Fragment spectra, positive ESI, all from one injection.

{"Title": "S1", "PrecMz": 385.3107, "Charge": "1+", "x": [57.070,69.070,71.086,81.070,85.102,95.086,100.076,107.086,109.101,135.117,185.133,217.123,245.154,385.310], "RelativeIntensity": [12.2,27.0,12.7,17.3,9.2,21.8,25.4,11.1,10.9,10.9,10.3,27.0,26.4,100.0], "annotation": ["C4H9+","C5H9+","C5H11+","C6H9+","C6H13+","C7H11+","","C8H11+","C8H13+","C10H15+","C14H17+","C14H17O2+","C16H21O2+","C26H41O2+ precursor"]}
ID: Ion formula probably C26H41O2+. Possibly formed in the source. RT = 488 s

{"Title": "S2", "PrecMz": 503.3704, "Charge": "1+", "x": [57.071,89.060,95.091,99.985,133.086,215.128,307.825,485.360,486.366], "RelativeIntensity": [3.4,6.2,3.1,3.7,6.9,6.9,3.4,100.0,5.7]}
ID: Mass differences fit H2O to 485.360. Fragments with one fitting formula: 133.086 C6H13O3+, 89.060 C4H9O2+. Candidate ion formulas, none certain: C26H51N2O7+ 0.35; C29H52NaO5+ 0.24. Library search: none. RT = 489 s

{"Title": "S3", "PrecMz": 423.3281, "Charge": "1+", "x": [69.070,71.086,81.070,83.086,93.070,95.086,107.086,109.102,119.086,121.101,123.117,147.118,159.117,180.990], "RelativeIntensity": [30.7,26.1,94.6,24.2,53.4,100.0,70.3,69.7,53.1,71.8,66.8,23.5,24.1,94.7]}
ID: Fragments with one fitting formula: 159.117 C12H15+, 147.118 C11H15+, 123.117 C9H15+, 121.101 C9H13+, 119.086 C9H11+, 109.102 C8H13+, 107.086 C8H11+, 95.086 C7H11+, 93.070 C7H9+, 83.086 C6H11+, 81.070 C6H9+, 71.086 C5H11+, 69.070 C5H9+. No formula scored well. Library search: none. RT = 490 s

{"Title": "S4", "PrecMz": 670.5109, "Charge": "1+", "x": [89.060,133.086,283.263,284.267], "RelativeIntensity": [18.1,10.4,100.0,10.6], "annotation": ["C4H9O2+","C6H13O3+","C18H35O2+",""]}
ID: Likely CCCCCCCCCCCCCCCC(=O)OCCOCCOCCOCCOCCOCCOCCOCCOCCO or a close isomer (C34H68O11, [M+NH4]+). RT = 490 s.
Structure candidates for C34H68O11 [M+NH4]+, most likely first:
- CCCCCCCCCCCCCCCC(=O)OCCOCCOCCOCCOCCOCCOCCOCCOCCO 74%
- something else 26%

{"Title": "S5", "PrecMz": 564.4478, "Charge": "1+", "x": [57.070,71.086,85.101,89.060,97.101,101.060,125.096,215.128,216.131,259.155,303.180,347.207], "RelativeIntensity": [7.8,6.8,4.7,4.6,6.0,3.5,5.4,100.0,3.6,11.5,5.2,23.8], "annotation": ["C4H9+","C5H11+","C6H13+","","C7H13+","","C8H13O+","C11H19O4+","","C13H23O5+","C15H27O6+",""]}
ID: Ion C30H62NO8+, likely [M+NH4]+ of C30H58O8; structure open. RT = 491 s

{"Title": "S6", "PrecMz": 523.3606, "Charge": "1+", "x": [57.070,59.050,71.086,87.044,89.060,211.094,335.257,523.361], "RelativeIntensity": [2.6,2.4,2.7,3.7,3.8,22.7,10.3,100.0], "annotation": ["C4H9+","C3H7O+","C5H11+","C4H7O2+","","C9H16NaO4+","C19H36NaO3+","C28H52NaO7+ precursor"]}
ID: Ion formula probably C28H52NaO7+. RT = 491 s

{"Title": "S7", "PrecMz": 631.4397, "Charge": "1+", "x": [51.059,57.034,59.050,81.032,94.991,117.091,235.220,631.441], "RelativeIntensity": [2.0,2.0,18.4,2.4,2.5,3.3,3.1,100.0], "annotation": ["","C3H5O+","C3H7O+","C3H6NaO+","","C6H13O2+","","C32H64NaO10+ precursor"]}
ID: Tentatively CCCCCCCCCCCCCCCC(=O)OCCOCCOCCOCCOCCOCCOCCOCCO or a related isomer (C32H64O10, [M+Na]+). Another ion of the same compound would help confirm this. RT = 491 s

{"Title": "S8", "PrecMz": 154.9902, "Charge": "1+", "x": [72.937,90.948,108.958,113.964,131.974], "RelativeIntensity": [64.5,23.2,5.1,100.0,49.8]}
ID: Likely inorganic or metal-containing ion. RT = 491 s

{"Title": "S9", "PrecMz": 557.3657, "Charge": "1+", "x": [71.086,73.061,83.086,319.137,557.368], "RelativeIntensity": [5.1,3.6,4.6,17.0,100.0], "annotation": ["C5H11+","","C6H11+","C12H24NaO8+","C28H54NaO9+ precursor"]}
ID: Tentatively CCCCCCCCCCCCCCCC(=O)OCCOCCOCCOCCOCCOCC(=O)O or a related isomer (C28H54O9, [M+Na]+). This scan alone may not settle the call. RT = 492 s.
Structure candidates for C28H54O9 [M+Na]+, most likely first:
- CCCCCCCCCCCCCCCC(=O)OCCOCCOCCOCCOCCOCC(=O)O 68%
- something else 32%

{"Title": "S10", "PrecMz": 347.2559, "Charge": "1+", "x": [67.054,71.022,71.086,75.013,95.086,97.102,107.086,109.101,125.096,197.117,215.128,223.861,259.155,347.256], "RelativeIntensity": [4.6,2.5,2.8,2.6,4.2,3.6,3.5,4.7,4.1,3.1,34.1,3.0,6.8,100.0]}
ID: Ion formula probably C20H36NaO3+. Another ion of the same compound would help confirm this. RT = 492 s

{"Title": "S11", "PrecMz": 263.2369, "Charge": "1+", "x": [57.070,67.055,81.070,93.070,95.086,107.086,109.101,119.085,121.101,123.117,133.101,147.117,245.227,263.237], "RelativeIntensity": [26.2,33.1,61.6,20.5,63.9,22.5,39.1,21.6,29.5,25.2,27.5,23.1,54.9,100.0], "annotation": ["C4H9+","C5H7+","C6H9+","C7H9+","C7H11+","C8H11+","C8H13+","C9H11+","C9H13+","C9H15+","C10H13+","C11H15+","C18H29+ (loss of H2O)","C18H31O+ precursor"]}
ID: Ion formula C18H31O+; adduct and structure open. RT = 492 s

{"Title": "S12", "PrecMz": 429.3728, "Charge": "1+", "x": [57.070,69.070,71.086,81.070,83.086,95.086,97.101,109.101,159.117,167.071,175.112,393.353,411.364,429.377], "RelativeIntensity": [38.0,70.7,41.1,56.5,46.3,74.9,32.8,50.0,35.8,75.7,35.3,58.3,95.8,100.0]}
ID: Mass differences fit H2O to 411.364, 2 H2O to 393.353. Fragments with one fitting formula: 159.117 C12H15+, 109.101 C8H13+, 97.101 C7H13+, 95.086 C7H11+, 83.086 C6H11+, 81.070 C6H9+, 71.086 C5H11+, 69.070 C5H9+, 57.070 C4H9+. No formula scored well. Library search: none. RT = 493 s

{"Title": "S13", "PrecMz": 582.4586, "Charge": "1+", "x": [71.086,89.060,133.086,187.133,283.263,283.294,284.267], "RelativeIntensity": [3.8,13.7,8.2,4.4,100.0,4.3,10.7], "annotation": ["","C4H9O2+","C6H13O3+","C10H19O3+","C18H35O2+","",""]}
ID: Likely CCCCCCCCCCCCCCCC(=O)OCCOCCOCCOCCOCCOCCOCCO or a close isomer (C30H60O9, [M+NH4]+). Likely class: Fatty Acyls. RT = 494 s.
Structure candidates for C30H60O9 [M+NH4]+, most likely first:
- CCCCCCCCCCCCCCCC(=O)OCCOCCOCCOCCOCCOCCOCCO 73%
- something else 27%

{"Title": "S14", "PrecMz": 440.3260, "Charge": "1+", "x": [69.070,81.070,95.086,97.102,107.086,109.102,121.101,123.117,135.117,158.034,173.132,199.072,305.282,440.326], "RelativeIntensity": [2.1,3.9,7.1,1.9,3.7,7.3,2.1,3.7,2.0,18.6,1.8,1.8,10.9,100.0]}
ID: Fragments with one fitting formula: 173.132 C13H17+, 135.117 C10H15+, 123.117 C9H15+, 121.101 C9H13+, 109.102 C8H13+, 107.086 C8H11+, 97.102 C7H13+, 95.086 C7H11+, 81.070 C6H9+, 69.070 C5H9+. No formula scored well. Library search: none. RT = 494 s

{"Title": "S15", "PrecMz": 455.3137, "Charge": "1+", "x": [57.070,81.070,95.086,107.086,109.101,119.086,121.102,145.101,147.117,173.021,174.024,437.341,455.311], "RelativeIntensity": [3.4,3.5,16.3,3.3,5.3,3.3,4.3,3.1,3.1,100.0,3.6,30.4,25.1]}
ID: Fragments with one fitting formula: 109.101 C8H13+, 95.086 C7H11+. No formula scored well. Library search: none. RT = 495 s

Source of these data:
Source: Homo sapiens
MS platform: Q Exactive
Sample metadata: method: C18 RP-UHPLC Q Exactive positive; material: feces; swab type: S3; extract: 50% methanol
Title: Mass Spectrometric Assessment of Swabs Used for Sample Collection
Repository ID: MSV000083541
